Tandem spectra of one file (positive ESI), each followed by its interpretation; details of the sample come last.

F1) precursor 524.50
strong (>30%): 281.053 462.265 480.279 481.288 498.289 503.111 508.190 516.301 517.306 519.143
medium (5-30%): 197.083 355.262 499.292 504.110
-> Reads as siloxane background ion. A better scan would help confirm this. Elutes at 10.9 min.

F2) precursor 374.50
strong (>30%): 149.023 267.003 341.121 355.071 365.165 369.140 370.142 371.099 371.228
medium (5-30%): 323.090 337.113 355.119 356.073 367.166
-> Reads as siloxane background ion. A better scan would help confirm this. Elutes at 11.0 min.

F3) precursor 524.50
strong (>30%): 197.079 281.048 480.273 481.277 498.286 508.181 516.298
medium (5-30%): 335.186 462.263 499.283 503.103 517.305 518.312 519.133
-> Reads as siloxane background ion. A better scan would help confirm this. Elutes at 11.0 min.

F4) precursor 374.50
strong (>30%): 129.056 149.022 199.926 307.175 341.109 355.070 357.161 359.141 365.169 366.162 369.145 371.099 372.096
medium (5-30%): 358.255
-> Reads as siloxane background ion. A better scan would help confirm this. Elutes at 11.0 min.

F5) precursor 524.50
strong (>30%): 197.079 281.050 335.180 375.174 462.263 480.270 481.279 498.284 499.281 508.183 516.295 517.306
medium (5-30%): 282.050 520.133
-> Reads as siloxane background ion. A better scan would help confirm this. Elutes at 11.0 min.

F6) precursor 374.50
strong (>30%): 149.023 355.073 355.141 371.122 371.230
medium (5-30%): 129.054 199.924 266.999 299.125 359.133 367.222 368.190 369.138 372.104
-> Reads as siloxane background ion. A better scan would help confirm this. Elutes at 11.0 min.

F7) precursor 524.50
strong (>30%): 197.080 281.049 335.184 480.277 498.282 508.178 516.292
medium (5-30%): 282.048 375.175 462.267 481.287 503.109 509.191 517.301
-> Reads as siloxane background ion. A better scan would help confirm this. Elutes at 11.0 min.

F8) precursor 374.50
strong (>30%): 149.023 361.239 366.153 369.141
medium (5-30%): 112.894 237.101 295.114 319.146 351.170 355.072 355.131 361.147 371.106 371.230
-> Reads as siloxane background ion. A better scan would help confirm this. Elutes at 11.0 min.

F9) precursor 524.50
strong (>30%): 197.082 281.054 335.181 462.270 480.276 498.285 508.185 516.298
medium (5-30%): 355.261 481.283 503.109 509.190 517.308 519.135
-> Reads as siloxane background ion. A better scan would help confirm this. Elutes at 11.0 min.

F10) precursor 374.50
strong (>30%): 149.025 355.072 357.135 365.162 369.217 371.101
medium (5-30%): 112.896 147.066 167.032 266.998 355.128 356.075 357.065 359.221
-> Reads as siloxane background ion. A better scan would help confirm this. Elutes at 11.0 min.

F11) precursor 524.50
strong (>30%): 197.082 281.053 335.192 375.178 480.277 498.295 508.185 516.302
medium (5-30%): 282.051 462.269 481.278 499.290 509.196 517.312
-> Reads as siloxane background ion. A better scan would help confirm this. Elutes at 11.0 min.

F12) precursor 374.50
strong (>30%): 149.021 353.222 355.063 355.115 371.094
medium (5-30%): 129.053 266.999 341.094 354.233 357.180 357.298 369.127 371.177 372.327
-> Reads as siloxane background ion. A better scan would help confirm this. Elutes at 11.0 min.

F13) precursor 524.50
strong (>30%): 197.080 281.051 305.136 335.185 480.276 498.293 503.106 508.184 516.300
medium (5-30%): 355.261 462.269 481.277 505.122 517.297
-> Reads as siloxane background ion. A better scan would help confirm this. Elutes at 11.0 min.

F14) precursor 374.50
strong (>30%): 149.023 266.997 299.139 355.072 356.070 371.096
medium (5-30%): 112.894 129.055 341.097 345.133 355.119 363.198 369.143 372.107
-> Reads as siloxane background ion. A better scan would help confirm this. Elutes at 11.0 min.

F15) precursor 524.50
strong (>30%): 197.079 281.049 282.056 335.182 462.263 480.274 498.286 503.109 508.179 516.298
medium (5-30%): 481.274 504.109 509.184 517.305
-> Reads as siloxane background ion. A better scan would help confirm this. Elutes at 11.0 min.

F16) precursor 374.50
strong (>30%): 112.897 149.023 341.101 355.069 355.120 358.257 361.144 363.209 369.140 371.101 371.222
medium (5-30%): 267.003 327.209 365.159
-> Reads as siloxane background ion. A better scan would help confirm this. Elutes at 11.0 min.

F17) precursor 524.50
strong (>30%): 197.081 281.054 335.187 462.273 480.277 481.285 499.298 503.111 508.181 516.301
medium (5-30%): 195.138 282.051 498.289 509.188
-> Reads as siloxane background ion. A better scan would help confirm this. Elutes at 11.0 min.

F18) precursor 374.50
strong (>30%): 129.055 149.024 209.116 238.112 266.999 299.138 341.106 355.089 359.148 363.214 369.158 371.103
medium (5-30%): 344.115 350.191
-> Reads as siloxane background ion. A better scan would help confirm this. Elutes at 11.0 min.

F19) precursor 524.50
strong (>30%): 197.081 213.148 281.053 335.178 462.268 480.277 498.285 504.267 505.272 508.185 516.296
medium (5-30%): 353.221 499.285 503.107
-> Reads as siloxane background ion. A better scan would help confirm this. Elutes at 11.0 min.

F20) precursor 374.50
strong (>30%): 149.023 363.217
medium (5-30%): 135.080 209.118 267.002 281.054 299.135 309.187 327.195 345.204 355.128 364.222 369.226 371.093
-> Reads as siloxane background ion. A better scan would help confirm this. Elutes at 11.1 min.

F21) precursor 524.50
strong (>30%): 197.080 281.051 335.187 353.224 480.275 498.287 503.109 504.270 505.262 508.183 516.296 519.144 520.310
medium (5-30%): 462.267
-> Reads as siloxane background ion. A better scan would help confirm this. Elutes at 11.1 min.

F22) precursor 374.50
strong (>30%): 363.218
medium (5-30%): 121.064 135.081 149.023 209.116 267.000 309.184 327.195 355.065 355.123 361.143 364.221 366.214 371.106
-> Reads as siloxane background ion. A better scan would help confirm this. Elutes at 11.1 min.

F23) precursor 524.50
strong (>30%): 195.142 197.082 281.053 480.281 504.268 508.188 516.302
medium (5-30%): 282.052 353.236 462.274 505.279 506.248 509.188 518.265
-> Reads as siloxane background ion. A better scan would help confirm this. Elutes at 11.1 min.

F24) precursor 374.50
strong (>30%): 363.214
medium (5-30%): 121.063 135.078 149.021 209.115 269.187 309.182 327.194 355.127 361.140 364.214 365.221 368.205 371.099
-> Reads as siloxane background ion. A better scan would help confirm this. Elutes at 11.1 min.

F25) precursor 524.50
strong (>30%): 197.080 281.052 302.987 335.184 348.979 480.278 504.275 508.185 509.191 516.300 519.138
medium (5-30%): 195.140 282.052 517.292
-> Reads as siloxane background ion. A better scan would help confirm this. Elutes at 11.1 min.

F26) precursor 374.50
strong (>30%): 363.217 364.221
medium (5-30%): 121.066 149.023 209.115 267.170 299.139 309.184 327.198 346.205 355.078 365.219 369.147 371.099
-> Reads as siloxane background ion. A better scan would help confirm this. Elutes at 11.1 min.

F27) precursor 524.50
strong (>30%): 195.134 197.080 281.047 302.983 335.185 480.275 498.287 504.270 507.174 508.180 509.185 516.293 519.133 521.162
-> Reads as siloxane background ion. A better scan would help confirm this. Elutes at 11.1 min.

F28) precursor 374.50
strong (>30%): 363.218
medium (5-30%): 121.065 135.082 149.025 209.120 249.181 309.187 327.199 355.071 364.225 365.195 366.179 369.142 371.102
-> Reads as siloxane background ion. A better scan would help confirm this. Elutes at 11.1 min.

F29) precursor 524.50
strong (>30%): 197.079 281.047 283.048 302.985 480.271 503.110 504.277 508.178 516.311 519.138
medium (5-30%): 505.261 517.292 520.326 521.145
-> Reads as siloxane background ion. A better scan would help confirm this. Elutes at 11.1 min.

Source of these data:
Organism: Homo sapiens
Mass spectrometer: TripleTOF 5600+
Method: SWATH positive mode
Clinical group: NASH with hepatocellular carcinoma
Material: serum
Dataset: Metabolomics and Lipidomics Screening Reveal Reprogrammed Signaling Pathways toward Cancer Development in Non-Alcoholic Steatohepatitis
